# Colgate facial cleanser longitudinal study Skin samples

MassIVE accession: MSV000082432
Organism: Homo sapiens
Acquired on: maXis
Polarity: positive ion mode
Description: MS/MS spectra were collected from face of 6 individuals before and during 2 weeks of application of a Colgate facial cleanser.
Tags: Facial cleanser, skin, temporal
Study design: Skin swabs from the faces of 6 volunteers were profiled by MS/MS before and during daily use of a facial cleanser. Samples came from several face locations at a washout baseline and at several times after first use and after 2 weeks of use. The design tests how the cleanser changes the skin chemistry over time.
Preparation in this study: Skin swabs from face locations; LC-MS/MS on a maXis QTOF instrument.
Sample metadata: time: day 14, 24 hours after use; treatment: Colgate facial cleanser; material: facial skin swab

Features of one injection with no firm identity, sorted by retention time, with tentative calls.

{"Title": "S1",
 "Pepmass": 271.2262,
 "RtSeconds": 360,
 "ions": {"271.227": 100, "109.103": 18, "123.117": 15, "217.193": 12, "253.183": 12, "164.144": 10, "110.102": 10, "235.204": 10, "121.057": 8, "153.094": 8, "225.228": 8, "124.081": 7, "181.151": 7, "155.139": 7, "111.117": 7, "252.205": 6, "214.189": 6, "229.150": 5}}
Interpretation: Ion formula C16H31O3+; adduct and structure open. A better scan would help confirm this.

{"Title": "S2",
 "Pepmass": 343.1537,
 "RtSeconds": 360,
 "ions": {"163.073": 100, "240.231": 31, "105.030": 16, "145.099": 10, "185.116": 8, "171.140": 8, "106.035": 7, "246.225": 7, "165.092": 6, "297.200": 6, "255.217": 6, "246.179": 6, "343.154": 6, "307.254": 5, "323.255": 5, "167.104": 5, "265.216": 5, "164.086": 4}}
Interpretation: Ion formula probably C20H23O5+. Some main peaks are unassigned, so the spectrum may be mixed.

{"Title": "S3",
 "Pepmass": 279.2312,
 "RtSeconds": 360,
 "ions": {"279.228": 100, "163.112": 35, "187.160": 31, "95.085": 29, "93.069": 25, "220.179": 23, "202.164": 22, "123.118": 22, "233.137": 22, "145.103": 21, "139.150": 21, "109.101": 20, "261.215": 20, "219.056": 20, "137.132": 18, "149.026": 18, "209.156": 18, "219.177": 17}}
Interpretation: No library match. No formula scored well. Fragments with one fitting formula: 109.101 C8H13+.

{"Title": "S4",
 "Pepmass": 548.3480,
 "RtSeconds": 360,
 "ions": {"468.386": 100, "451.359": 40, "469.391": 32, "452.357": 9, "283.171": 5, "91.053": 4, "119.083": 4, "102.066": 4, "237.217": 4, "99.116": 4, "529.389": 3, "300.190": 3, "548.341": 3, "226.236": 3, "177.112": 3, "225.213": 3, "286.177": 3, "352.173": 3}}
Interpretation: Ion formula probably C24H54NO10S+.

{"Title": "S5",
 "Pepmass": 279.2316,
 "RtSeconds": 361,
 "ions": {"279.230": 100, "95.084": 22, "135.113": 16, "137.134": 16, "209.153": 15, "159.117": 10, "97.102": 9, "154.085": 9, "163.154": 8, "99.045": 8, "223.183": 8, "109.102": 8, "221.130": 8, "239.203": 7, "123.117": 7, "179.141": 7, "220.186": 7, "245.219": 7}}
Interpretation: Ion formula probably C18H31O2+.

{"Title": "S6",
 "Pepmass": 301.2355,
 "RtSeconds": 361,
 "ions": {"209.188": [100, "C14H25O+ (C3H8O3 lost)"], "191.180": [58, "C14H23+ (C3H10O4 lost)"], "210.192": 26, "224.138": 22, "255.239": 20, "228.208": 19, "221.237": 18, "140.119": 18, "129.052": 17, "111.082": [15, "C7H11O+ (C10H22O3 lost)"], "95.016": 15, "112.117": 15, "301.234": [15, "C17H33O4+ (precursor)"], "143.108": [14, "C8H15O2+ (C9H18O2 lost)"], "135.121": 14, "193.168": 14, "227.193": 14, "91.051": 13}}
Interpretation: Ion formula C17H33O4+; adduct and structure open. A better scan would help confirm this. Confidence 0.95.

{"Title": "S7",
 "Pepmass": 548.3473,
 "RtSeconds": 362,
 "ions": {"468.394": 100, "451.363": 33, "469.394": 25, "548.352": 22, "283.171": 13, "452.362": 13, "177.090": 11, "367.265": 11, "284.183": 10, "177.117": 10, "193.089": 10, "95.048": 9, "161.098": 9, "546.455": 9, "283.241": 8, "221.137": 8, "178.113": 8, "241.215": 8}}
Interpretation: Ion formula probably C24H54NO10S+. A better scan would help confirm this.

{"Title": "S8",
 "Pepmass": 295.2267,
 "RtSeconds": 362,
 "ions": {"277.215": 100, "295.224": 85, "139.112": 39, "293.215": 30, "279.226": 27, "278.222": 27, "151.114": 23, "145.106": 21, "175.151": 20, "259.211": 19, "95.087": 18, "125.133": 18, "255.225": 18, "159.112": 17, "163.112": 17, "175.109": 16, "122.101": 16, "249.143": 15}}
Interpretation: Likely formula C18H30O3 ([M+H]+, ion C18H31O3+).

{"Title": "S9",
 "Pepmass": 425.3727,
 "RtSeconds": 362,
 "ions": {"322.310": [100, "C21H40NO+ (C4H9NO2 lost)"], "425.374": [28, "C25H49N2O3+ (precursor)"], "323.311": 25, "361.176": 3, "167.105": 3, "380.192": 2, "201.148": 2}}
Interpretation: Tentatively CCCCCCCCC=CCCCCCCCC(=O)NCCC[N+](C)(C)CC(=O)[O-] or a related isomer (C25H48N2O3, [M+H]+). Confidence 0.67.
Candidates for C25H48N2O3 [M+H]+, with the chance of each: CCCCCCCCC=CCCCCCCCC(=O)NCCC[N+](C)(C)CC(=O)[O-]: 0.67 | something else: 0.33

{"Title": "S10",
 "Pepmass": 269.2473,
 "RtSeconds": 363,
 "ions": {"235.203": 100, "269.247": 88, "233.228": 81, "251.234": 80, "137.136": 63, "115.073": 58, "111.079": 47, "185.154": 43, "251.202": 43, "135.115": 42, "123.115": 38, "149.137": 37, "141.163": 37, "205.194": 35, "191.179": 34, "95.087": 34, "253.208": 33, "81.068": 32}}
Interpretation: Ion formula C17H33O2+; adduct and structure open. Some main peaks are unassigned, so the spectrum may be mixed.

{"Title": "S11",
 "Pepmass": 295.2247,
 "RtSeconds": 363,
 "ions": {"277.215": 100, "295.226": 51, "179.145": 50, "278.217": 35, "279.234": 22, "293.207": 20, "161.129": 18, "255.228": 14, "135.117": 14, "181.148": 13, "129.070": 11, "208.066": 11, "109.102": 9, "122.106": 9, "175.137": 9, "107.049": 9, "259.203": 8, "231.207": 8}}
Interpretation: Likely formula C18H30O3 ([M+H]+, ion C18H31O3+).

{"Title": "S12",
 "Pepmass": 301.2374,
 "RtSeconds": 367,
 "ions": {"191.178": [100, "C14H23+ (C3H10O4 lost)"], "209.190": [90, "C14H25O+ (C3H8O3 lost)"], "283.227": [69, "C17H31O3+ (H2O lost)"], "227.201": [40, "C14H27O2+ (C3H6O2 lost)"], "301.238": [25, "C17H33O4+ (precursor)"], "135.115": [18, "C10H15+ (C7H18O4 lost)"], "210.193": 13, "121.100": [10, "C9H13+ (C8H20O4 lost)"], "228.208": 9, "125.132": [9, "C9H17+ (C8H16O4 lost)"], "95.083": 9, "110.105": 8, "284.231": 8, "93.069": [7, "C7H9+"], "107.086": [7, "C8H11+ (C9H22O4 lost)"], "109.101": [7, "C8H13+ (C9H20O4 lost)"], "192.188": 6, "139.112": [6, "C9H15O+ (C8H18O3 lost)"]}}
Interpretation: Likely formula C17H32O4 ([M+H]+, ion C17H33O4+). Confidence 0.83.

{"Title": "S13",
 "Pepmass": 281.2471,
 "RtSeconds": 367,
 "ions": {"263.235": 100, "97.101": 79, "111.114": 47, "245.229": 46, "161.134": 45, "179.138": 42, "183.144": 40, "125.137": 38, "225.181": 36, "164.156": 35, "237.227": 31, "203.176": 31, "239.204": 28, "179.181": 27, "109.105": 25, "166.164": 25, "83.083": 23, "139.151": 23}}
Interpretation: A weak lead: FA 18:2, C18H32O2, [M+H]+. Some main peaks are unassigned, so the spectrum may be mixed.

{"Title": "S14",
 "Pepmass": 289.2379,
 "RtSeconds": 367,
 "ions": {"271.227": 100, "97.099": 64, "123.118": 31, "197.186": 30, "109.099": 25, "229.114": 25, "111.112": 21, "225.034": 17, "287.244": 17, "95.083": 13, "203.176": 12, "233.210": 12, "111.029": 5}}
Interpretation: A weak lead: MG 13:0, C16H32O4, [M+H]+. Some main peaks are unassigned, so the spectrum may be mixed.

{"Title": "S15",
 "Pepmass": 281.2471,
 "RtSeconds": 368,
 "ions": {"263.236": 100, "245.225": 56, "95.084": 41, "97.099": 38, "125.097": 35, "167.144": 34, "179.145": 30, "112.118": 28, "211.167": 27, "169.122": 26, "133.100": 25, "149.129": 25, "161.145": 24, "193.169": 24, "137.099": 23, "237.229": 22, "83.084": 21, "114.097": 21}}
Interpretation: Ion formula C18H33O2+; adduct and structure open. Some main peaks are unassigned, so the spectrum may be mixed.

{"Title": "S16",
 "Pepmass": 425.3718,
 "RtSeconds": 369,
 "ions": {"322.311": [100, "C21H40NO+ (C4H9NO2 lost)"], "323.320": 35, "425.374": [35, "C25H49N2O3+ (precursor)"], "379.191": 33, "307.263": [24, "C20H35O2+ (C5H14N2O lost)"], "309.163": 14, "98.108": 13, "211.138": 12, "349.243": 11, "365.134": 11, "389.271": 11, "163.141": 10, "207.108": 9, "163.080": 9, "125.082": 9, "99.045": [8, "C5H7O2+"], "308.292": [8, "C20H38NO+ (C5H11NO2 lost)"], "344.169": 8}}
Interpretation: Ion formula probably C25H49N2O3+. Class: Carboxylic acids and derivatives. Confidence 0.58.
Candidates, with the chance of each: CCCCCCCCC=CCCCCCCCC(=O)NCCC[N+](C)(C)CC(=O)[O-] as [M+H]+: 0.38 | CCCCCCCCC=CCCCCCCCC(=O)NCCC[N+](C)(C)CC(=O)O as [M]+: 0.05 | something else: 0.57

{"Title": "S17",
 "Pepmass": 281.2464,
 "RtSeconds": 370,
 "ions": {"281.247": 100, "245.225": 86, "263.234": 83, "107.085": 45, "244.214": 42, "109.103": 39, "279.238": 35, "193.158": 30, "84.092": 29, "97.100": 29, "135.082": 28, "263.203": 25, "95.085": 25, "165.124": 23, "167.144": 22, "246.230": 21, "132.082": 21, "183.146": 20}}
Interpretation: Ion formula C18H33O2+; adduct and structure open.

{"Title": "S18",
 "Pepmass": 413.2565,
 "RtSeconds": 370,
 "ions": {"333.299": [100, "C19H41O4+ (SO3 lost)"], "151.095": [46, "C6H15O4+"], "334.300": 22, "295.262": 15, "310.307": 10, "89.060": [5, "C4H9O2+"], "152.099": 5, "159.078": 4, "397.304": 4, "295.222": 3, "231.069": 3, "107.069": 3, "311.307": 3, "335.296": 3, "342.214": 3, "397.206": 3, "183.207": 2, "394.245": 2}}
Interpretation: Tentatively 2-[2-(2-tridecoxyethoxy)ethoxy]ethyl hydrogen sulfate, CCCCCCCCCCCCCOCCOCCOCCOS(=O)(=O)O or a related isomer (C19H40O7S, [M+H]+). A better scan would help confirm this. Confidence 0.66.
Candidates for C19H40O7S [M+H]+, with the chance of each: 2-[2-(2-tridecoxyethoxy)ethoxy]ethyl hydrogen sulfate, CCCCCCCCCCCCCOCCOCCOCCOS(=O)(=O)O: 0.66 | something else: 0.34

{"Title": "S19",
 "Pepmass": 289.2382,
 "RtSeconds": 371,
 "ions": {"271.226": [100, "C16H31O3+ (H2O lost)"], "197.186": 19, "99.121": 9, "123.114": 8, "198.195": 7, "95.090": 6, "135.079": 6, "165.091": 6, "247.171": 5, "269.243": 4, "169.163": 4, "101.052": 3, "85.060": 3, "215.961": 2}}
Interpretation: A weak lead: MG 13:0, C16H32O4, [M+H]+. A better scan would help confirm this. Confidence 0.68.

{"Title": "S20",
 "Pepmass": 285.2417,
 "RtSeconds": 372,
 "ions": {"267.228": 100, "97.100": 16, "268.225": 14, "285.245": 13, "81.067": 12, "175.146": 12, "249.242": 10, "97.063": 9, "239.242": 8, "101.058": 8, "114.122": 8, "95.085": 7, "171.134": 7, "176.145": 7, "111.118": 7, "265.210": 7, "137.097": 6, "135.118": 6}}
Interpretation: Ion formula probably C17H33O3+. A better scan would help confirm this.

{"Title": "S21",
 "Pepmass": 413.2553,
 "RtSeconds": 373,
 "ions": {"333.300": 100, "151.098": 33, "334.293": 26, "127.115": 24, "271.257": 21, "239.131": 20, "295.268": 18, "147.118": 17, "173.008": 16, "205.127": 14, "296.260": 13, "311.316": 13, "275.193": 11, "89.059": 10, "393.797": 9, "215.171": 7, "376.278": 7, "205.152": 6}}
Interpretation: Ion formula C19H41O7S+; adduct and structure open. A better scan would help confirm this.

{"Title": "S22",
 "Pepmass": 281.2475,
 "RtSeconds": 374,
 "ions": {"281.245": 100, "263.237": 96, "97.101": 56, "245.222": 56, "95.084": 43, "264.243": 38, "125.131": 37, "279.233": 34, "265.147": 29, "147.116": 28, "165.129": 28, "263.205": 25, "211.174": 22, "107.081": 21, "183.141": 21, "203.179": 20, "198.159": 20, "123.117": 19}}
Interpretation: Ion formula C18H33O2+; adduct and structure open.

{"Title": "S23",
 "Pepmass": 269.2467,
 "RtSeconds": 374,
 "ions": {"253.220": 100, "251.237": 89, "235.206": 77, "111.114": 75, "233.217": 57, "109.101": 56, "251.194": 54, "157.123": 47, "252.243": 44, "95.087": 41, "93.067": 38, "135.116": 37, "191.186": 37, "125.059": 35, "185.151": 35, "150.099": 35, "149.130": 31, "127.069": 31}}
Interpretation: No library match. No formula scored well. Mass differences fit H2O to 251.237. Fragments with one fitting formula: 109.101 C8H13+.

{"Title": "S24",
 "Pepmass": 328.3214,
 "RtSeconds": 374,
 "ions": {"310.311": [100, "C20H40NO+ (H2O lost)"], "328.318": [25, "C20H42NO2+ (precursor)"], "311.316": 17, "280.304": 13, "293.207": 7, "117.054": 7, "309.259": 6, "240.242": 6, "293.308": 6, "118.049": 6, "97.102": [6, "C7H13+"], "207.174": 5, "227.192": 5, "207.144": 5, "237.207": 5, "311.248": 5, "229.140": 5, "121.104": 4}}
Interpretation: Ion formula probably C20H42NO2+. Confidence 0.88.
Candidates for C20H41NO2 [M+H]+, with the chance of each: N,N-Dimethylsphingosine, CCCCCCCCCCCCCC=CC(O)C(CO)N(C)C: 0.17 | 6-(tetradecylamino)hexanoic acid, CCCCCCCCCCCCCCNCCCCCC(=O)O: 0.08 | NAE 18:0, CCCCCCCCCCCCCCCCCC(=O)NCCO: 0.04 | something else: 0.71

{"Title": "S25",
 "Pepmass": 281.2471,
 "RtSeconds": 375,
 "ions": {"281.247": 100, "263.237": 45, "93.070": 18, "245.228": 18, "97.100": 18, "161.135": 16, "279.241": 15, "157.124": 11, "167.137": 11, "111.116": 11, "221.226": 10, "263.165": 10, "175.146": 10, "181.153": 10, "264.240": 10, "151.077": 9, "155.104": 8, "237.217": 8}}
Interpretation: Ion formula C18H33O2+; adduct and structure open.
